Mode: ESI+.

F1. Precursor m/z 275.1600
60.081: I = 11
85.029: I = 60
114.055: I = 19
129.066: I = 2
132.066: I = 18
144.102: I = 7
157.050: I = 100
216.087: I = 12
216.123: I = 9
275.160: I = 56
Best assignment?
Likely formula C12H22N2O5 ([M+H]+, ion C12H23N2O5+). Class: Fatty Acyls. Retention 10.8 min. Energy setting: 30.
Ranked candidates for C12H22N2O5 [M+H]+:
  CC(=O)NCCC(=O)OC(CC(=O)[O-])C[N+](C)(C)C (in silico): 0.20
  none of these: 0.80
Annotated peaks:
  275.160 = precursor
  216.123 = C10H18NO4+
  216.087 = C9H14NO5+
  157.050 = C7H9O4+
  144.102 = C7H14NO2+
  132.066 = C5H10NO3+
  114.055 = C5H8NO2+
  85.029 = C4H5O2+
  60.081 = C3H10N+

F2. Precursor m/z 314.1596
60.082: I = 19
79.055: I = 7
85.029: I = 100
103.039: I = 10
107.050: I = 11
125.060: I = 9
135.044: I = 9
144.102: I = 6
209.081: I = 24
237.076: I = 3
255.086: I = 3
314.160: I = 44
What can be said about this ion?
Likely formula C15H23NO6 ([M+H]+, ion C15H24NO6+). Class: Fatty Acyls. Retention 10.8 min. Energy setting: 30.
Annotated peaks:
  314.160 = precursor
  209.081 = C11H13O4+
  144.102 = C7H14NO2+
  135.044 = C8H7O2+
  125.060 = C7H9O2+
  107.050 = C7H7O+
  103.039 = C4H7O3+
  85.029 = C4H5O2+
  79.055 = C6H7+
  60.082 = C3H10N+

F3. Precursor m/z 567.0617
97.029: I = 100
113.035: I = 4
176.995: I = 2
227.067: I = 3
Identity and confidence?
Low-mass fragments fit 97.029 C5H5O2+. Retention 10.9 min. Energy setting: 30.

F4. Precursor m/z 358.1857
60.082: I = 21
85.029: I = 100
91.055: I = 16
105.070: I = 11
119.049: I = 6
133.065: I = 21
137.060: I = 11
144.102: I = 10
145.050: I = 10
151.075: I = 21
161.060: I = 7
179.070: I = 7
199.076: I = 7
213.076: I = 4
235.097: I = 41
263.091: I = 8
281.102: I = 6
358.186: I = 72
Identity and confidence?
Tentative composition C17H28NO7+. Retention 10.9 min. Energy setting: 30.
Annotated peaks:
  358.186 = precursor
  281.102 = C14H17O6+
  263.091 = C14H15O5+
  179.070 = C10H11O3+
  161.060 = C10H9O2+
  151.075 = C9H11O2+
  145.050 = C6H9O4+
  144.102 = C7H14NO2+
  137.060 = C8H9O2+
  133.065 = C9H9O+
  119.049 = C8H7O+
  105.070 = C8H9+
  91.055 = C7H7+
  85.029 = C4H5O2+
  60.082 = C3H10N+

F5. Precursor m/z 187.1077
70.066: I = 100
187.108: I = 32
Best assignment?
Ion formula C8H15N2O3+; adduct and structure open. A better scan would help confirm this. Retention 10.9 min. Energy setting: 30.
Ranked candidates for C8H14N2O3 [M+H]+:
  Alanyl-proline, CC(N)C(=O)N1CCCC1C(=O)O: 0.24
  Methyl prolylglycinate, COC(=O)CNC(=O)C1CCCN1: 0.07
  none of these: 0.69
Annotated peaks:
  187.108 = precursor
  70.066 = C4H8N+

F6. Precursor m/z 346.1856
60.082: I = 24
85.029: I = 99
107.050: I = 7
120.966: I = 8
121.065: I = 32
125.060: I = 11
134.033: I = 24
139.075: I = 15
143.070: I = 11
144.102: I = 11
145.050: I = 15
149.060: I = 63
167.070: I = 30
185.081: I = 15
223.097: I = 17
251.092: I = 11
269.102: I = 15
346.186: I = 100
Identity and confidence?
A weak lead: CAR 9:2;O3, C16H27NO7, [M+H]+. Retention 11.1 min. Energy setting: 30.
Annotated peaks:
  346.186 = precursor
  269.102 = C13H17O6+
  251.092 = C13H15O5+
  185.081 = C9H13O4+
  167.070 = C9H11O3+
  149.060 = C9H9O2+
  145.050 = C6H9O4+
  144.102 = C7H14NO2+
  143.070 = C7H11O3+
  139.075 = C8H11O2+
  125.060 = C7H9O2+
  121.065 = C8H9O+
  107.050 = C7H7O+
  85.029 = C4H5O2+
  60.082 = C3H10N+

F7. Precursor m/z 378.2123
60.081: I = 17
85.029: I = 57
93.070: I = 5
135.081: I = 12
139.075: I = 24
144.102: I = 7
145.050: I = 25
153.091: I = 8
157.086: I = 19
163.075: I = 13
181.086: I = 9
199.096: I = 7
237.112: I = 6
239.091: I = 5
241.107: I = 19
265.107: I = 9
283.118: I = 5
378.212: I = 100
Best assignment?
A weak lead: CAR 10:1;O4, C17H31NO8, [M+H]+. Retention 11.1 min. Energy setting: 30.
Annotated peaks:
  378.212 = precursor
  283.118 = C14H19O6+
  265.107 = C14H17O5+
  199.096 = C10H15O4+
  181.086 = C10H13O3+
  163.075 = C10H11O2+
  157.086 = C8H13O3+
  153.091 = C9H13O2+
  145.050 = C6H9O4+
  144.102 = C7H14NO2+
  139.075 = C8H11O2+
  135.081 = C9H11O+
  93.070 = C7H9+
  85.029 = C4H5O2+
  60.081 = C3H10N+

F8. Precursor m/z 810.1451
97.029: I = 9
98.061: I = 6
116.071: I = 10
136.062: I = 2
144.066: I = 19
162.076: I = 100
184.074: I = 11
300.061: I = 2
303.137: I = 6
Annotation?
Low-mass fragments fit 162.076 C6H12NO4+, 144.066 C6H10NO3+, 116.071 C5H10NO2+, 98.061 C5H8NO+, 97.029 C5H5O2+. Retention 11.2 min. Energy setting: 30.

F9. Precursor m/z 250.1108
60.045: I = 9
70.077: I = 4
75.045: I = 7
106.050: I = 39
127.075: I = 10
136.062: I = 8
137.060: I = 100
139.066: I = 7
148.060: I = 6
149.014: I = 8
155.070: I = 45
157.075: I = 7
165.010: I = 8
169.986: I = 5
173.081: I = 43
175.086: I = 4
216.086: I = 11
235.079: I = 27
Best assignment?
Tentative formulas, best first: C10H20NO4S+ (56% of fragment height). Top candidate: [M+H]+ of C10H19NO4S. If C10H20NO4S+: main product ions: 173.081 C8H13O4+, 155.070 C8H11O3+, 148.060 C5H10NO4+, 137.060 C8H9O2+, 127.075 C7H11O2+, 106.050 C3H8NO3+, 75.045 C3H7O2+, 60.045 C2H6NO+. Retention 11.2 min. Energy setting: 30.

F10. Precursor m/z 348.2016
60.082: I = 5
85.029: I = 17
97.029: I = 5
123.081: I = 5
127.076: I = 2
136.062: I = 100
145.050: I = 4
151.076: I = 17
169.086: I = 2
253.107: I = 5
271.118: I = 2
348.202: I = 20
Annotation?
Low-mass fragments fit 136.062 C5H6N5+, 85.029 C4H5O2+. Possible markers: 136.062 (protonated adenine), 85.029 (the acylcarnitine marker). Retention 11.2 min. Energy setting: 30.

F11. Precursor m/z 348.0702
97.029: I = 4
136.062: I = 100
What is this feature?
[M+H]+ of C10H14N5O7P; a weak lead is adenosine 5'-monophosphate, Nc1ncnc2c1ncn2C1OC(COP(=O)(O)O)C(O)C1O or something close to it. A better scan would help confirm this. Retention 11.3 min. Energy setting: 30.
Ranked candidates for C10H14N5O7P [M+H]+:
  adenosine 5'-monophosphate, Nc1ncnc2c1ncn2C1OC(COP(=O)(O)O)C(O)C1O: 0.40
  2'-Adenylic acid, Nc1ncnc2c1ncn2C1OC(CO)C(O)C1OP(=O)(O)O: 0.05
  3'-AMP, Nc1ncnc2c1ncn2C1OC(CO)C(OP(=O)(O)O)C1O: 0.04
  Alpha-adenosine monophosphate, Nc1ncnc2ncn(C3OC(COP(=O)(O)O)C(O)C3O)c12: 0.03
  none of these: 0.48
Annotated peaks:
  136.062 = C5H6N5+
  97.029 = C5H5O2+

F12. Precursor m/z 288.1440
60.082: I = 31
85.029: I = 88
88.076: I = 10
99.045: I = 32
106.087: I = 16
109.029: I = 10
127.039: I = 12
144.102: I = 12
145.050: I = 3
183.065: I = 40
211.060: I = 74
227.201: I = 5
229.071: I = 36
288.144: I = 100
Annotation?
A weak lead: CAR 6:2;O2, C13H21NO6, [M+H]+. Retention 11.3 min. Energy setting: 30.
Annotated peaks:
  288.144 = precursor
  229.071 = C10H13O6+
  211.060 = C10H11O5+
  183.065 = C9H11O4+
  144.102 = C7H14NO2+
  127.039 = C6H7O3+
  109.029 = C6H5O2+
  106.087 = C4H12NO2+
  99.045 = C5H7O2+
  88.076 = C4H10NO+
  85.029 = C4H5O2+
  60.082 = C3H10N+

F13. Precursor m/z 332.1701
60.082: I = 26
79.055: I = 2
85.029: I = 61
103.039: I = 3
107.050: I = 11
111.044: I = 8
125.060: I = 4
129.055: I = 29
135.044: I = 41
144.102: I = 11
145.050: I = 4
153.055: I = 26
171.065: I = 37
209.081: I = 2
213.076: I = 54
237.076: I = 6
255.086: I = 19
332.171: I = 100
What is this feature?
Probably CAR 8:2;O3, C15H25NO7, as [M+H]+. Retention 11.4 min. Energy setting: 30.
Annotated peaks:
  332.171 = precursor
  255.086 = C12H15O6+
  237.076 = C12H13O5+
  213.076 = C10H13O5+
  171.065 = C8H11O4+
  153.055 = C8H9O3+
  145.050 = C6H9O4+
  144.102 = C7H14NO2+
  135.044 = C8H7O2+
  129.055 = C6H9O3+
  125.060 = C7H9O2+
  111.044 = C6H7O2+
  107.050 = C7H7O+
  103.039 = C4H7O3+
  85.029 = C4H5O2+
  60.082 = C3H10N+

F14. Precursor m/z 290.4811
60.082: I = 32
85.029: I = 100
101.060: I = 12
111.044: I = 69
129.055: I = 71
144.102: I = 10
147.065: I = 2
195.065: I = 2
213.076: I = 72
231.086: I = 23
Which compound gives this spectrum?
Low-mass fragments fit 85.029 C4H5O2+. Possible markers: 85.029 (the acylcarnitine marker). The spectrum may be mixed. Retention 11.4 min. Energy setting: 30.

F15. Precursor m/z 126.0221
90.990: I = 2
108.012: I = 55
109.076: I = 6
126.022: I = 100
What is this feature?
Likely formula C2H7NO3S ([M+H]+, ion C2H8NO3S+). Retention 11.4 min. Energy setting: 30.
Ranked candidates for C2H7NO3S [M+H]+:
  Taurine, NCCS(=O)(=O)O: 0.44
  none of these: 0.56
Annotated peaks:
  126.022 = precursor
  108.012 = C2H6NO2S+

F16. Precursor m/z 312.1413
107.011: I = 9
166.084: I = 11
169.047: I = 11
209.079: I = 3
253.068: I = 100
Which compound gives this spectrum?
Probably CAR 6:1;O2, C13H23NO6, as [M+Na]+. Another ion of the same compound would help confirm this. Retention 11.4 min. Energy setting: 30.
Annotated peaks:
  253.068 = C10H14NaO6+
  169.047 = C6H10NaO4+
  166.084 = C7H13NNaO2+
  107.011 = C4H4NaO2+

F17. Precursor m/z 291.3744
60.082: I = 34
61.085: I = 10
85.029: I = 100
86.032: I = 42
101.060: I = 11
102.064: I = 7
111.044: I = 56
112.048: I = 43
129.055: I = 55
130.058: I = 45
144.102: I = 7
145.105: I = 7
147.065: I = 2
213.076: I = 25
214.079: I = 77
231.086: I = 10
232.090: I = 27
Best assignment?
Low-mass fragments fit 85.029 C4H5O2+. Possible markers: 85.029 (the acylcarnitine marker). The spectrum may be mixed. Retention 11.4 min. Energy setting: 30.

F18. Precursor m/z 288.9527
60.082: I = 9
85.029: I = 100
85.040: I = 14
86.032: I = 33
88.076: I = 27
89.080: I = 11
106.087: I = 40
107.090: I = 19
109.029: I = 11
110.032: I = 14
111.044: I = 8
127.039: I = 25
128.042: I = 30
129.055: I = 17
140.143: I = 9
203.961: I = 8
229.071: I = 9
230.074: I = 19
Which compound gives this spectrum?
Low-mass fragments fit 88.076 C4H10NO+, 85.040 C3H5N2O+, 85.029 C4H5O2+. Possible markers: 85.029 (the acylcarnitine marker). Retention 11.4 min. Energy setting: 30.

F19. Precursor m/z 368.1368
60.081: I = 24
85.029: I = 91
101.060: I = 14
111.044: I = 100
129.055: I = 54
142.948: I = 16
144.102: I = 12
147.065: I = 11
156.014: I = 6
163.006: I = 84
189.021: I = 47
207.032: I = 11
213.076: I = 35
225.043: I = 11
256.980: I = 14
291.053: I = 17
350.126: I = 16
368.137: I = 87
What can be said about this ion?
Precursor loses H2O to 350.126. Low-mass fragments fit 147.065 C6H11O4+, 144.102 C7H14NO2+, 129.055 C6H9O3+, 111.044 C6H7O2+, 101.060 C5H9O2+, 85.029 C4H5O2+. Possible markers: 85.029 (the acylcarnitine marker). Tentative formulas, best first: C17H23ClN3O4+ (69% of fragment height); C16H23N3O5P+ (80% of fragment height). Retention 11.5 min. Energy setting: 30.

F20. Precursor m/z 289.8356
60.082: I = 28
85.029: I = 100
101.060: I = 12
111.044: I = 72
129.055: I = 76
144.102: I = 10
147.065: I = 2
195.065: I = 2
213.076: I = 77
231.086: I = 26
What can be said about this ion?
Low-mass fragments fit 85.029 C4H5O2+. Possible markers: 85.029 (the acylcarnitine marker). The spectrum may be mixed. Retention 11.5 min. Energy setting: 30.

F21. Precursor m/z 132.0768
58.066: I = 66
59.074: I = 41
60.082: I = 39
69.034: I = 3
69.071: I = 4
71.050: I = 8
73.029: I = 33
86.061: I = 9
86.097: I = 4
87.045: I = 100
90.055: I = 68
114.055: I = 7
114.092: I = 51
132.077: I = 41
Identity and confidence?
Likely formula C4H9N3O2 ([M+H]+, ion C4H10N3O2+). The spectrum may be mixed. Retention 11.5 min. Energy setting: 30.
Ranked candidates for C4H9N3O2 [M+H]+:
  Creatine, CN(CC(=O)O)C(=N)N: 0.22
  2-carbamimidamidopropanoic acid, CC(NC(=N)N)C(=O)O: 0.04
  none of these: 0.74
Annotated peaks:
  132.077 = precursor
  90.055 = C3H8NO2+
  73.029 = C3H5O2+
  60.082 = C3H10N+
  58.066 = C3H8N+

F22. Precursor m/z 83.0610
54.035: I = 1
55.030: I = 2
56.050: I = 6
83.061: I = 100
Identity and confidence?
Tentative composition C4H7N2+. Class: Azoles. Retention 11.5 min. Energy setting: 30.
Ranked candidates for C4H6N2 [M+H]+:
  Fomepizole, Cc1cn[nH]c1: 0.32
  4-methylimidazole, Cc1cnc[nH]1: 0.12
  1-Methylimidazole, Cn1ccnc1: 0.04
  2-Methylimidazole, Cc1ncc[nH]1: 0.04
  none of these: 0.48
Annotated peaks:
  83.061 = precursor
  56.050 = C3H6N+
  55.030 = C2H3N2+
  54.035 = C3H4N+

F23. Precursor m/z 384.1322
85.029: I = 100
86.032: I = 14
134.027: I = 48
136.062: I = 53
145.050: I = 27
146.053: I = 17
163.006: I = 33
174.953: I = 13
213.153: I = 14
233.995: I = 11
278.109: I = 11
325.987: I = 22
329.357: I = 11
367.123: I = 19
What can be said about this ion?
Low-mass fragments fit 145.050 C6H9O4+, 136.062 C5H6N5+, 85.029 C4H5O2+. Possible markers: 136.062 (protonated adenine). Retention 11.7 min. Energy setting: 30.

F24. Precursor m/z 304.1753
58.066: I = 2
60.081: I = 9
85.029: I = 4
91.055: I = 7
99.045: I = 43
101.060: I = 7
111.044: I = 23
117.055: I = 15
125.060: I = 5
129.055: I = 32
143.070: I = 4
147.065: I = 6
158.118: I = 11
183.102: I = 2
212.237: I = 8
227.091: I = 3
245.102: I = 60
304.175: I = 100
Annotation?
A weak lead: CAR 7:1;O2, C14H26NO6, [M]+. Retention 11.7 min. Energy setting: 30.
Annotated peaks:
  304.175 = precursor
  245.102 = C11H17O6+
  227.091 = C11H15O5+
  158.118 = C8H16NO2+
  147.065 = C6H11O4+
  143.070 = C7H11O3+
  129.055 = C6H9O3+
  125.060 = C7H9O2+
  117.055 = C5H9O3+
  111.044 = C6H7O2+
  101.060 = C5H9O2+
  99.045 = C5H7O2+
  91.055 = C7H7+
  85.029 = C4H5O2+
  60.081 = C3H10N+

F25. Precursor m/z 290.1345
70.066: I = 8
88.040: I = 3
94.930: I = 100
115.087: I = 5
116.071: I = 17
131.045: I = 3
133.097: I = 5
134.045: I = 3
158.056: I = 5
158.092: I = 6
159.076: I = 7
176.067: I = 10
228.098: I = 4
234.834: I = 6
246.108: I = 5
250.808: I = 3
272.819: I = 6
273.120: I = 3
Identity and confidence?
Tentative composition C11H20N3O6+. Some main peaks are unassigned, so the spectrum may be mixed. The spectrum may be mixed. Retention 11.9 min. Energy setting: 30.

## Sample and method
Organism or sample type: Mus musculus
Instrument: Thermo Q Exactive HF-X Orbitrap
Extract: acetonitrile/methanol/water 4/4/2
Genotype: wild type
Material: Liver
Treatment: fed (control)
Method: HILIC positive mode
Sample: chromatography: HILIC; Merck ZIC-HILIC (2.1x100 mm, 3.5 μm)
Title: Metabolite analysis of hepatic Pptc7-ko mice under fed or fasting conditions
